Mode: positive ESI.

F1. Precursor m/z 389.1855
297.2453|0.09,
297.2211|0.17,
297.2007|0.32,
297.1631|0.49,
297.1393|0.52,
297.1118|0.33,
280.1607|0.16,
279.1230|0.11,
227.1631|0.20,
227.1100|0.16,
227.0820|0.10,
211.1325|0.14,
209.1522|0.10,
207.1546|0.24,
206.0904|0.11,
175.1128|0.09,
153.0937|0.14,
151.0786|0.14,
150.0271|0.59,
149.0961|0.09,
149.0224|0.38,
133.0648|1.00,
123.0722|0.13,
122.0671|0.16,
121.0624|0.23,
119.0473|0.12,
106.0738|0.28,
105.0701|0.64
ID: By mass alone: 105.0701 C8H9+. Retention time: 32 s.

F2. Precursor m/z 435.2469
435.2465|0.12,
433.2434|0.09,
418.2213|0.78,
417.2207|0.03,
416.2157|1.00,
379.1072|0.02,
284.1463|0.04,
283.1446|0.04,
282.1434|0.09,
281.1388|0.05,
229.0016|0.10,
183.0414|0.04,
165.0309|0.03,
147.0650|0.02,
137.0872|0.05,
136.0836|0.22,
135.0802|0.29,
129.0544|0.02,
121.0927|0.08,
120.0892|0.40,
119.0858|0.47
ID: Losses from the precursor: NH3 to 418.2213. By mass alone: 119.0858 C9H11+. Retention time: 37 s.

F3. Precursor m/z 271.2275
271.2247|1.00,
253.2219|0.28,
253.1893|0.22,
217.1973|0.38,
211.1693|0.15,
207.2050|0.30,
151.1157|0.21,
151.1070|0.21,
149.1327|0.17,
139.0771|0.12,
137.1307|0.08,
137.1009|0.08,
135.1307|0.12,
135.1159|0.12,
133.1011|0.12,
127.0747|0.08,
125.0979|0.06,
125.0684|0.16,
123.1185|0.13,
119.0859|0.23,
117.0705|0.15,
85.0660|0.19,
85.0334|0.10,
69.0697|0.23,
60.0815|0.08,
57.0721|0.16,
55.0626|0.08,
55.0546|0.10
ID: By mass alone: 85.0660 C5H9O+, 69.0697 C5H9+, 60.0815 C3H10N+, 55.0546 C4H7+. Retention time: 44 s.

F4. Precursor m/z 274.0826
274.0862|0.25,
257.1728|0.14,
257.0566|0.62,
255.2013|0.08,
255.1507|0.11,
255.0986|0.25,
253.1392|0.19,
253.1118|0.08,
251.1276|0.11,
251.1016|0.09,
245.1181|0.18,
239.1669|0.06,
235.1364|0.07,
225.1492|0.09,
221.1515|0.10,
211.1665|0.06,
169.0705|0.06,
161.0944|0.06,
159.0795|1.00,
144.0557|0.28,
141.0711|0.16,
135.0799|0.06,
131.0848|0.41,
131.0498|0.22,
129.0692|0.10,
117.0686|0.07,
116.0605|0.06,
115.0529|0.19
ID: Losses from the precursor: NH3 to 257.0566. Formula candidates: C13H12N3O4+, score 0.89. The first would be C13H11N3O4 as [M+H]+. Under C13H12N3O4+: main product ions: 257.0566 C13H9N2O4+, 144.0557 C8H6N3+, 141.0711 C11H9+, 131.0848 C10H11+, 131.0498 C9H7O+, 129.0692 C10H9+. Retention time: 29 s.

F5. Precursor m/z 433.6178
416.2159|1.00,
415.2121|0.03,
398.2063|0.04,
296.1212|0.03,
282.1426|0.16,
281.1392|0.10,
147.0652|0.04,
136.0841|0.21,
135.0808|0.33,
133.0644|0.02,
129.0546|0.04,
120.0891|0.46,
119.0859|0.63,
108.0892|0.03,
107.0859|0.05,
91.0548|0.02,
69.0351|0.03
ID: By mass alone: 119.0859 C9H11+, 107.0859 C8H11+. Retention time: 37 s.

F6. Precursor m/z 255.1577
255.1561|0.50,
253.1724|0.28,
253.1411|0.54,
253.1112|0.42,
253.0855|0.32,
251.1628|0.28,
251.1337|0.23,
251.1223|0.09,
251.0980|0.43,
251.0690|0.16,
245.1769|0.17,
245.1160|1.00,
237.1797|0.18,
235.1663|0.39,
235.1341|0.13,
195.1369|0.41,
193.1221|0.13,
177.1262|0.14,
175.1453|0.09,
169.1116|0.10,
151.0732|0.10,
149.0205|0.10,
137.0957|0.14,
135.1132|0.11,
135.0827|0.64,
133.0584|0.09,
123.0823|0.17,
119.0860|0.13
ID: Losses from the precursor: C2H4O2 to 195.1369. By mass alone: 119.0860 C9H11+. Retention time: 29 s.

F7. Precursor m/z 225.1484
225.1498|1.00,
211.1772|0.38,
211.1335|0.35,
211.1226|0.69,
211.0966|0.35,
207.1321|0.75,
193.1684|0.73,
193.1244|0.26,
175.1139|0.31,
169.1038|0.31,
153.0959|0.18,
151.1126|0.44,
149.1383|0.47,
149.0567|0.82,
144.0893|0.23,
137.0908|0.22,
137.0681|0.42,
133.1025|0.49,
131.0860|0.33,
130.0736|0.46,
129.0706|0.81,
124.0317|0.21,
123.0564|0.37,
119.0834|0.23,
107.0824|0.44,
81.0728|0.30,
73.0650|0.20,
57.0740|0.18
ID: Best ion formula, uncertain: C13H21O3+. Some main peaks are unassigned, so the spectrum may be mixed. Retention time: 31 s.

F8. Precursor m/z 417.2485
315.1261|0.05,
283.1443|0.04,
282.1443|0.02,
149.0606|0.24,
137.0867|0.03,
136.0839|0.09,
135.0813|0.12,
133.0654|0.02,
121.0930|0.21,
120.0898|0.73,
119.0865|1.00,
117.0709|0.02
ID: By mass alone: 135.0813 C9H11O+, 119.0865 C9H11+. Retention time: 39 s.

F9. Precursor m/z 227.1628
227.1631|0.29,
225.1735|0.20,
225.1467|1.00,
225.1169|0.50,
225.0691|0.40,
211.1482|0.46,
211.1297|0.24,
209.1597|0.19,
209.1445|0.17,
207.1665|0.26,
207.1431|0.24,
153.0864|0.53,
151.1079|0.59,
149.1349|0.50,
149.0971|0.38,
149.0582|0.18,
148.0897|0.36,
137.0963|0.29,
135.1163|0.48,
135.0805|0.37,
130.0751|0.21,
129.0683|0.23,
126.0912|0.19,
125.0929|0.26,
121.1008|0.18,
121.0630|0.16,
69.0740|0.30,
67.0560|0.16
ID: Best ion formula, uncertain: C13H23O3+. This scan alone may not settle the call. Some main peaks are unassigned, so the spectrum may be mixed. Retention time: 31 s.

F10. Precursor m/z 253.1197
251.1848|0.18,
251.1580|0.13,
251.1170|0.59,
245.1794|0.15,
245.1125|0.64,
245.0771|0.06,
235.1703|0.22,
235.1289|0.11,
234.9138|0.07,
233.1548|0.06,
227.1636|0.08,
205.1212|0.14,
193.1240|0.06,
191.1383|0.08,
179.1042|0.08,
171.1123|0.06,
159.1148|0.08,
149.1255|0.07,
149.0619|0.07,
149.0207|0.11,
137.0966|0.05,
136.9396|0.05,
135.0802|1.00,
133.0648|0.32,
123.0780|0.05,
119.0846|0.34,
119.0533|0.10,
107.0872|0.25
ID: Best ion formula, uncertain: C12H17N2O4+. This spectrum alone may not be enough to confirm it. Some main peaks are unassigned, so the spectrum may be mixed. Retention time: 29 s.

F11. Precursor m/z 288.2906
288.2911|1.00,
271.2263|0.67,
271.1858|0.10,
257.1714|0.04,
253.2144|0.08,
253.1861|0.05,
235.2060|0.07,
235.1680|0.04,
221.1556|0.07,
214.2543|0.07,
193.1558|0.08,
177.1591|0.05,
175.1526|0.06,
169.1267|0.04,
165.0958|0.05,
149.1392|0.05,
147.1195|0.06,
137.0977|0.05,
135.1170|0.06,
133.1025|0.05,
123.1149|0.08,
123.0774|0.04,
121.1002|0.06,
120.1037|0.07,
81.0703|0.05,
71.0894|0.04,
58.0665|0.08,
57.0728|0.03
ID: By mass alone: 81.0703 C6H9+. Retention time: 39 s.

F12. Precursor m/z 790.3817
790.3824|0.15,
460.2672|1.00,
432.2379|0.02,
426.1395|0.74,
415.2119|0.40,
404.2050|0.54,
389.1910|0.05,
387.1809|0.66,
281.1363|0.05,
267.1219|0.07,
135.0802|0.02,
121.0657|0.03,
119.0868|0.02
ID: Best ion formula, uncertain: C44H56NO12+. Another ion of the same compound would help confirm this. Estimated probability 0.62. Retention time: 33 s.
Assigned peaks: 790.3824 precursor | 426.1395 C19H24NO10+ | 415.2119 C24H31O6+ | 389.1910 C29H25O+ | 387.1809 C22H27O6+ | 267.1219 C14H19O5+

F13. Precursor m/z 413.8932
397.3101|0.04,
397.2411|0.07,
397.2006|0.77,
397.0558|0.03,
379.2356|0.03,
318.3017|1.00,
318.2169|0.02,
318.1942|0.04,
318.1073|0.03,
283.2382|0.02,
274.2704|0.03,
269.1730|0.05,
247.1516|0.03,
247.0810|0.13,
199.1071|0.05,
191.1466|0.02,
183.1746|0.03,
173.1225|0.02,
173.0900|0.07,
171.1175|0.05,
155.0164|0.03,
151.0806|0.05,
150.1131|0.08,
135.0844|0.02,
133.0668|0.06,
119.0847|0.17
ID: By mass alone: 171.1175 C13H15+, 150.1131 C6H16NO3+. Retention time: 36 s.

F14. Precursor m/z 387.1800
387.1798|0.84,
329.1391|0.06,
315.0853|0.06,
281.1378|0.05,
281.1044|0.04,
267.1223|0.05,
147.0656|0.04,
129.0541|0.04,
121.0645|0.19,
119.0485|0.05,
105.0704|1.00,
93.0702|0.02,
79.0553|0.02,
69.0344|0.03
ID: C22H27O6+; most likely C22H26O6 as [M+H]+. No structure assigned. Estimated probability 0.89. Retention time: 30 s.
Structure candidates for C22H26O6 [M+H]+, most likely first: Cc1ccc(C2OC3COC(c4ccc(C)cc4)OC3C(C(O)CO)O2)cc1 0.51 | Cc1ccc(C2OCC(C3OC(c4ccc(C)cc4)OC3C(O)CO)O2)cc1 0.05 | Cc1ccc(C2OCC(C(O)C(O)C3COC(c4ccc(C)cc4)O3)O2)cc1 0.04 | not listed 0.40
Assigned peaks: 387.1798 precursor | 329.1391 C19H21O5+ loss of C3H6O | 315.0853 C17H15O6+ loss of C5H12 | 281.1378 C15H21O5+ | 267.1223 C14H19O5+ | 121.0645 C8H9O+ | 119.0485 C8H7O+ | 105.0704 C8H9+

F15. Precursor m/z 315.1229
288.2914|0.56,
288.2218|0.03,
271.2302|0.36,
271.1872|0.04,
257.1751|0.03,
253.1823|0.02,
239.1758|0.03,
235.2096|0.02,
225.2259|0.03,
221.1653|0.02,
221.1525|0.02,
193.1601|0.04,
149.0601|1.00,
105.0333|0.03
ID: C18H19O5+; most likely C18H18O5 as [M+H]+. No structure assigned. Estimated probability 0.83. Retention time: 39 s.
Structure candidates for C18H18O5 [M+H]+, most likely first: Diethylene glycol dibenzoate, O=C(OCCOCCOC(=O)c1ccccc1)c1ccccc1 0.42 | not listed 0.58
Assigned peaks: 149.0601 C9H9O2+

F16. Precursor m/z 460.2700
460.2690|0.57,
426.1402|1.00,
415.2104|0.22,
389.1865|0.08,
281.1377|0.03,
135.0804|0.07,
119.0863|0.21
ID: Losses from the precursor: C2H7N to 415.2104. By mass alone: 119.0863 C9H11+. Retention time: 32 s.

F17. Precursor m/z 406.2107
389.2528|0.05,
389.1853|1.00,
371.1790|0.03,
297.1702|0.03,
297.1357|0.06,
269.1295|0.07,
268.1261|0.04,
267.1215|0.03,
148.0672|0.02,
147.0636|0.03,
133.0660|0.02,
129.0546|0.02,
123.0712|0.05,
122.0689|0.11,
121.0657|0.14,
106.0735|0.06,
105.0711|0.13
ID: Losses from the precursor: NH3 to 389.1853. By mass alone: 121.0657 C8H9O+, 105.0711 C8H9+. Formula candidates: C22H29N3NaO3+, score 0.25. Retention time: 32 s.

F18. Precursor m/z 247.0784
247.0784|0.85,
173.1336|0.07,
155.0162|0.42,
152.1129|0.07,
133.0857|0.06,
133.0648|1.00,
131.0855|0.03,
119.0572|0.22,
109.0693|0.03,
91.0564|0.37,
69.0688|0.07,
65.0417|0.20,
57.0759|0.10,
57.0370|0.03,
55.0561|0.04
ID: Best ion formula, uncertain: C14H15O2S+. This scan alone may not settle the call. Estimated probability 0.75. Retention time: 36 s.
Structure candidates for C14H14O2S [M+H]+, most likely first: 1-methyl-4-(4-methylphenyl)sulfonylbenzene, Cc1ccc(S(=O)(=O)c2ccc(C)cc2)cc1 0.27 | not listed 0.73
Assigned peaks: 247.0784 precursor | 155.0162 C7H7O2S+ loss of C7H8 | 133.0648 C9H9O+

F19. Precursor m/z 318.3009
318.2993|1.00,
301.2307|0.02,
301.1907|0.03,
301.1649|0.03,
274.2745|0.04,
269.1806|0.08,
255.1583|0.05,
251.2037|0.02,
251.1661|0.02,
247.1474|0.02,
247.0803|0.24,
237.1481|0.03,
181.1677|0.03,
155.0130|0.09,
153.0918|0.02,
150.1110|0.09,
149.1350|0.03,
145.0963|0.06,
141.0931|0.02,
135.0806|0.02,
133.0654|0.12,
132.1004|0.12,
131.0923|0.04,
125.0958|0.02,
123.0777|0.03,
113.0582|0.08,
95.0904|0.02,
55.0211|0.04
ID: Best ion formula, uncertain: C18H40NO3+. Retention time: 36 s.

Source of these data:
Run type: pooled QC
Data set: Metabolomics Workbench ST000682 - GNPS - Retinal tissue knockout to study efflux of cholesterol (AGCA1/G1 double KO - TY and LysM cre) - part II
MassIVE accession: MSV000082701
